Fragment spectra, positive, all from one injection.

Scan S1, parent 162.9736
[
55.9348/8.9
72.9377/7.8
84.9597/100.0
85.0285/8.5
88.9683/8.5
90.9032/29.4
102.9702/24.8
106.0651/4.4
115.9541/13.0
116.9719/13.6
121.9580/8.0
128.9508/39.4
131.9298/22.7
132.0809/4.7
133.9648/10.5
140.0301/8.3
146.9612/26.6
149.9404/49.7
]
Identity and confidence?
Reads as inorganic or metal-containing ion. (p = 0.65). tR 0.3 min.

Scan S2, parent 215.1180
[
84.9599/4.4
151.9384/5.2
160.0758/100.0 "C10H10NO+ (C3H5N lost)"
188.0709/12.7
215.1182/93.8 "precursor"
]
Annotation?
Ion C13H15N2O+, likely [M+H]+ of C13H14N2O; structure open. (p = 0.78). tR 3.5 min.

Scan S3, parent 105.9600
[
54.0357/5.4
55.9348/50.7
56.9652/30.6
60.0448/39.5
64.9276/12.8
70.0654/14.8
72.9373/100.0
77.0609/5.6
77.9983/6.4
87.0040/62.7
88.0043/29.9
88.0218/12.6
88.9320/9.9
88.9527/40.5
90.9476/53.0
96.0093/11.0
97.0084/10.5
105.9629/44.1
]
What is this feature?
No confident match or formula. tR 0.3 min.

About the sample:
MS platform: Q Exactive
Study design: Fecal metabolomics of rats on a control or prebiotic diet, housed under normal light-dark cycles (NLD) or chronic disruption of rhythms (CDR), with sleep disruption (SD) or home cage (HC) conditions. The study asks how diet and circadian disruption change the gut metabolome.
Run details: run type: blank
Study: ONR Primary - Rat - fecal
